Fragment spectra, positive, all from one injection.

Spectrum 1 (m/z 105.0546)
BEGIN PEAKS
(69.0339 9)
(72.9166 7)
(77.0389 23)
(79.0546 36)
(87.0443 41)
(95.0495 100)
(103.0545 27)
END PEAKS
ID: Composition C4H9O3+; not identified further. Possibly formed in the source. Observed at 7.9 min.

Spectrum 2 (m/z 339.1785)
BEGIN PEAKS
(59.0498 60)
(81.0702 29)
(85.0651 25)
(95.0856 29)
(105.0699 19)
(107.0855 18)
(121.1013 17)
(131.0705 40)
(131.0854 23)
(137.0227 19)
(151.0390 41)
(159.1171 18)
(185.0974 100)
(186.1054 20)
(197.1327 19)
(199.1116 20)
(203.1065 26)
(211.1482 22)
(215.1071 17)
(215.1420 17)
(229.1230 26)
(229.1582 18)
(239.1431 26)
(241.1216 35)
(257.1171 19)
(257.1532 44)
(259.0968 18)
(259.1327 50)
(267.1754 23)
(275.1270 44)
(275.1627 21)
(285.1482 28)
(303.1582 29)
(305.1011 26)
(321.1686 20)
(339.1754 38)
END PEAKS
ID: Best ion formula, uncertain: C18H27O6+. Observed at 8.0 min.
Peak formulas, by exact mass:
321.1686: C18H25O5+ loss of H2O
303.1582: C18H23O4+ loss of 2 H2O
285.1482: C18H21O3+ loss of 3 H2O
275.1270: C16H19O4+ loss of C2H8O2
259.1327: C16H19O3+ loss of C2H8O3
259.0968: C15H15O4+ loss of C3H12O2
257.1532: C17H21O2+ loss of CH6O4
257.1171: C16H17O3+ loss of C2H10O3
241.1216: C16H17O2+ loss of C2H10O4
239.1431: C17H19O+ loss of CH8O5
229.1582: C16H21O+ loss of C2H6O5
229.1230: C15H17O2+ loss of C3H10O4
211.1482: C16H19+ loss of C2H8O6
203.1065: C13H15O2+ loss of C5H12O4
197.1327: C15H17+ loss of C3H10O6
159.1171: C12H15+ loss of C6H12O6
151.0390: C8H7O3+ loss of C10H20O3
137.0227: C7H5O3+
131.0854: C10H11+
131.0705: C6H11O3+
121.1013: C9H13+
107.0855: C8H11+
105.0699: C8H9+
95.0856: C7H11+
85.0651: C5H9O+
81.0702: C6H9+
59.0498: C3H7O+

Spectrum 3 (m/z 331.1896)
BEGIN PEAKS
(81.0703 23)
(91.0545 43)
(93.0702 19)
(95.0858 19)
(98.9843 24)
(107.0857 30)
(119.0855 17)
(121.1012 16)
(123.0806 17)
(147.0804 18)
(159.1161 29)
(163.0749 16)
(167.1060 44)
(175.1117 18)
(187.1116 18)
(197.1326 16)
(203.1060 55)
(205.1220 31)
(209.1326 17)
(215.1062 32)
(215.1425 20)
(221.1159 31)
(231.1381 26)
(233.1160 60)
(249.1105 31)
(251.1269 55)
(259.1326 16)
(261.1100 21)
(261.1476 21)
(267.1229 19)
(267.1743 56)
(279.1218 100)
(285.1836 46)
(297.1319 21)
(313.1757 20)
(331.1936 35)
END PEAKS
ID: Composition C20H27O4+; not identified further. Observed at 8.0 min.
Peak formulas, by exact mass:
331.1936: C20H27O4+ precursor
267.1743: C19H23O+ loss of CH2O2 + H2O
261.1476: C16H21O3+ loss of C4H6O
259.1326: C16H19O3+ loss of C4H8O
251.1269: C14H19O4+ loss of C6H8
231.1381: C15H19O2+ loss of C5H8O2
215.1425: C15H19O+ loss of C5H8O3
215.1062: C14H15O2+ loss of C6H12O2
209.1326: C16H17+ loss of C4H10O4
205.1220: C13H17O2+ loss of C7H10O2
203.1060: C13H15O2+ loss of C7H12O2
197.1326: C15H17+ loss of C5H10O4
187.1116: C13H15O+ loss of C7H12O3
175.1117: C12H15O+ loss of C8H12O3
167.1060: C10H15O2+ loss of C10H12O2
163.0749: C10H11O2+ loss of C10H16O2
159.1161: C12H15+ loss of C8H12O4
147.0804: C10H11O+ loss of C10H16O3
123.0806: C8H11O+
121.1012: C9H13+
119.0855: C9H11+
107.0857: C8H11+
95.0858: C7H11+
93.0702: C7H9+
91.0545: C7H7+
81.0703: C6H9+

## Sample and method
The study covers: Bacteria, Fungi
Instrument: Q Exactive Plus
Sample: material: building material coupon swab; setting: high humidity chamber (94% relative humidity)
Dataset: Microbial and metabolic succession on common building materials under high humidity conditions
